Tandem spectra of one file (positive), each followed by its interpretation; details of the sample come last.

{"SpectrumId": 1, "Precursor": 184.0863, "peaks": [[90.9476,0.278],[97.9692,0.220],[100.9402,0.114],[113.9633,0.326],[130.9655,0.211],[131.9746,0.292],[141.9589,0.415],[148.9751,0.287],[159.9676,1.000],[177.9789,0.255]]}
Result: Reads as inorganic or metal-containing ion. Estimated probability 0.80. RT 12.8 min.

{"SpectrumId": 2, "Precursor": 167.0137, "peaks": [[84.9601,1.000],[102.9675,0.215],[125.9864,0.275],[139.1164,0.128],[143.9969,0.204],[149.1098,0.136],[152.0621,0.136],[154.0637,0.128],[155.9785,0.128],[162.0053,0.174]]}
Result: Reads as manganese adduct ion (MnC6H10NO+). Estimated probability 0.63. RT 12.9 min.

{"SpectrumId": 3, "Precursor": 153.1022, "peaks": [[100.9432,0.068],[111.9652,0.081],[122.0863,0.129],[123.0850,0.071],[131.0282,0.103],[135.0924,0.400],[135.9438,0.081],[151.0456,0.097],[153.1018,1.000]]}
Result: Best ion formula, uncertain: C8H13N2O+. RT 13.0 min.

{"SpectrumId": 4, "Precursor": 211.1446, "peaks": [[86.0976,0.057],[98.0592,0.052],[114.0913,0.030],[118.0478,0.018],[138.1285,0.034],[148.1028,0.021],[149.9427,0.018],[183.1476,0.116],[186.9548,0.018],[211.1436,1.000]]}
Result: [M+H]+ of C11H18N2O2; a weak lead is Cyclo(proline-leucine), CC(C)CC1NC(=O)C2CCCN2C1=O or something close to it. Estimated probability 0.58. RT 13.0 min.
Peaks: m/z 86.0976 C5H12N+ (loss of C6H7NO2); m/z 98.0592 C5H8NO+ (loss of C6H11NO); m/z 114.0913 C6H12NO+ (loss of C5H7NO); m/z 138.1285 C9H16N+ (loss of C2H3NO2); m/z 183.1476 C10H19N2O+ (loss of CO); m/z 211.1436 C11H19N2O2+ (precursor)
Possible structures for C11H18N2O2 [M+H]+ (probability): Cyclo(proline-leucine), CC(C)CC1NC(=O)C2CCCN2C1=O, p=0.58; CCCCC1NC(=O)C2CCCN2C1=O, p=0.05; none of these, p=0.37

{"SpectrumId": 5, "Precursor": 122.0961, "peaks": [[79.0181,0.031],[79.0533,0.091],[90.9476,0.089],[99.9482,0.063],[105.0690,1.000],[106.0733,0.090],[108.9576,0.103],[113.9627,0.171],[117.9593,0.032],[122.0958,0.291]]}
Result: The ion is C8H12N+. This scan alone may not settle the call. Estimated probability 0.96. RT 12.7 min.
Peaks: m/z 79.0533 C6H7+ (loss of C2H5N); m/z 105.0690 C8H9+ (loss of NH3); m/z 122.0958 C8H12N+ (precursor)

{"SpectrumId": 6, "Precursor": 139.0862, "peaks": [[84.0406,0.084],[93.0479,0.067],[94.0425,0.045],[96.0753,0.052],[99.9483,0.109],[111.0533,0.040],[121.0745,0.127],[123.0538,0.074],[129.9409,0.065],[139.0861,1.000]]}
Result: Likely formula C7H10N2O ([M+H]+, ion C7H11N2O+). RT 13.0 min.

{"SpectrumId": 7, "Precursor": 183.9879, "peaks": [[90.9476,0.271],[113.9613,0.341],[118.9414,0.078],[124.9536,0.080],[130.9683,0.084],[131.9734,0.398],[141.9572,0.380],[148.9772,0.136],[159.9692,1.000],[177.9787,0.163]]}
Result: Reads as inorganic or metal-containing ion. Estimated probability 0.80. RT 12.8 min.

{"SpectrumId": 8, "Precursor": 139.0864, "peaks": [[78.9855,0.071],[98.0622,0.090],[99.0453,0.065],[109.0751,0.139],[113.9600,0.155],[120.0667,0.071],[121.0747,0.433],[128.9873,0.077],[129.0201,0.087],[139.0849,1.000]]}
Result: Likely formula C7H10N2O ([M+H]+, ion C7H11N2O+). Estimated probability 0.89. RT 13.0 min.
Peaks: m/z 109.0751 C6H9N2+ (loss of CH2O); m/z 121.0747 C7H9N2+ (loss of H2O); m/z 139.0849 C7H11N2O+ (precursor)
Possible structures for C7H10N2O [M+H]+ (probability): 2-methyl-3,5,7,7a-tetrahydrofuro[3,4-d]pyrimidine, CC1=NC2COCC2=CN1, p=0.13; (5-cyclopropyl-1H-imidazol-2-yl)methanol, OCc1ncc(C2CC2)[nH]1, p=0.08; 3-hydroxyheptanedinitrile, N#CCCCC(O)CC#N, p=0.07; 3-(1-methylimidazol-2-yl)prop-2-en-1-ol, Cn1ccnc1C=CCO, p=0.06; none of these, p=0.66

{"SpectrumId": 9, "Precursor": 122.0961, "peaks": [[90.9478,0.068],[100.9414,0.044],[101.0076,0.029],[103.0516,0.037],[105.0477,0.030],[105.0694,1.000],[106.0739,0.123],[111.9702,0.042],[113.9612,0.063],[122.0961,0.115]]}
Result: The ion is C8H12N+. This scan alone may not settle the call. Estimated probability 0.96. RT 12.7 min.
Peaks: m/z 105.0694 C8H9+ (loss of NH3); m/z 122.0961 C8H12N+ (precursor)

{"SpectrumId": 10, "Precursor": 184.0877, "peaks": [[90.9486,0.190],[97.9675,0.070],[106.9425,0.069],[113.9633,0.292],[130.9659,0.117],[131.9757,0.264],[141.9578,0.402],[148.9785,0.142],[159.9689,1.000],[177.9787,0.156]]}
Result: Reads as inorganic or metal-containing ion. Estimated probability 0.80. RT 12.8 min.

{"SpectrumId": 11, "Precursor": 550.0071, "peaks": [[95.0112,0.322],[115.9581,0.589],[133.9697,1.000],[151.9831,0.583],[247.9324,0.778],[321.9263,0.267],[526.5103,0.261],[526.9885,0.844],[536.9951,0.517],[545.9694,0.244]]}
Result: Reads as inorganic or metal-containing ion. This scan alone may not settle the call. Estimated probability 0.71. RT 12.8 min.

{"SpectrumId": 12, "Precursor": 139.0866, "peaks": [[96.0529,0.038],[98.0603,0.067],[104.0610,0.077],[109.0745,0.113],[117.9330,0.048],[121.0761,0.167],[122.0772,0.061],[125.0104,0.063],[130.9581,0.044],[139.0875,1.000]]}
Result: Best ion formula, uncertain: C7H11N2O+. RT 13.0 min.

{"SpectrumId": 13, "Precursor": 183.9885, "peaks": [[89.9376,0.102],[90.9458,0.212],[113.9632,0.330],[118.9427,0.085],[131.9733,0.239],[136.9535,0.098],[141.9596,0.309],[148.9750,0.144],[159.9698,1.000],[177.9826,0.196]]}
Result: Reads as inorganic or metal-containing ion. Estimated probability 0.80. RT 12.8 min.

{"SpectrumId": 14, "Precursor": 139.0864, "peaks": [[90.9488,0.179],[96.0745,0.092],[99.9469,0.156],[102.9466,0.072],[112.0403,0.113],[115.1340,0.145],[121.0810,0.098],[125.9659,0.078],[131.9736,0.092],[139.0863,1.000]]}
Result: The ion is C7H11N2O+. This scan alone may not settle the call. RT 12.7 min.

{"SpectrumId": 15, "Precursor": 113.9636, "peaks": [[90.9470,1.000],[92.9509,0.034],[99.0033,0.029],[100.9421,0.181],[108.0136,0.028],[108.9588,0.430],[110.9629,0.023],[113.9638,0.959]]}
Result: Reads as inorganic or metal-containing ion. Estimated probability 0.80. RT 12.6 min.

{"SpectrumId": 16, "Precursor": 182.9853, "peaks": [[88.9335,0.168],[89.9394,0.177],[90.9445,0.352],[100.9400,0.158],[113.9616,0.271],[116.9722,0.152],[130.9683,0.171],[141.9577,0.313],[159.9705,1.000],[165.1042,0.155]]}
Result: Reads as inorganic or metal-containing ion. This scan alone may not settle the call. Estimated probability 0.78. RT 13.0 min.

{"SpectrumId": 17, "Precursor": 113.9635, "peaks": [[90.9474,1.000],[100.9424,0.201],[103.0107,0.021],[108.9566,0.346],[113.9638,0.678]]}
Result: Reads as inorganic or metal-containing ion. Estimated probability 0.80. RT 12.6 min.

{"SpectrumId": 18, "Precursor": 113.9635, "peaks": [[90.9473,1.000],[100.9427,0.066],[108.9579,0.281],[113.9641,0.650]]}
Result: Reads as inorganic or metal-containing ion. Estimated probability 0.80. RT 12.6 min.

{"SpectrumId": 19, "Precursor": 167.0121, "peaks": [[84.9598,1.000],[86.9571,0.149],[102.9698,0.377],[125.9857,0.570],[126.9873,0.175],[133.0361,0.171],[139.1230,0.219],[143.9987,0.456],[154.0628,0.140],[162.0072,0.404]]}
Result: Reads as calcium adduct ion (CaC5H7N2O2+). Estimated probability 0.86. RT 12.8 min.

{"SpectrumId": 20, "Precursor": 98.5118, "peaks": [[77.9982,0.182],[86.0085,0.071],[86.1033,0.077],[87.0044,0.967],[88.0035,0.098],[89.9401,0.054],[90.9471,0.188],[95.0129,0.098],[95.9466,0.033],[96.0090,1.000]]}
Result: No confident match or formula. RT 12.8 min.

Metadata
Species named by the depositors: Escherichia coli
Mass spectrometer: maXis 4G
Preparation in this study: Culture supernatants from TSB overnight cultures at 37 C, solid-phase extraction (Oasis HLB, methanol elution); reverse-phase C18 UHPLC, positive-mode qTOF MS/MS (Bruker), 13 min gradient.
Extract: solid-phase extraction, methanol eluate
Material: culture supernatant
Medium: tryptic soy broth
Title: AMG Bloom Attack
Tags: bacteria, cultures, bloom
